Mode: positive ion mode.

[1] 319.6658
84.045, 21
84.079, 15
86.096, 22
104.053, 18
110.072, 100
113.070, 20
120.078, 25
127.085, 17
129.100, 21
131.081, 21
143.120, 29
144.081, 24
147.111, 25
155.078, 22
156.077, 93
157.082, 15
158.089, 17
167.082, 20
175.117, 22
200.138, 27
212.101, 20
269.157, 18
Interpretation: Small ions: 113.070 C5H9N2O+, 86.096 C5H12N+, 84.045 C4H6NO+. Possible markers: 86.096 (leucine or isoleucine immonium), 84.045 (glutamate or glutamine fragment). RT 2.5 min.

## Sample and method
Sample origin: Mus musculus
Mass spectrometer: maXis
Study design: Antibiotic-treated mice were gavaged with individual bile acids (glycocholic, taurocholic, tyrosocholic, or a phenylalanocholic/leucocholic/tyrosocholic mix) or vehicle. Tissues and blood from many body sites were profiled by LC-MS to map bile acid distribution.
Extract: methanol-water (7:3)
Health: healthy
Method: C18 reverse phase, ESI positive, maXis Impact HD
Material: duodenum
Background: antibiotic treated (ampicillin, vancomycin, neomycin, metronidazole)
Treatment: gavage of Glycocholic acid
Study: Antibiotic Mice All Tissue
Keywords: Antibiotics, Bile Acids, Mice tissue
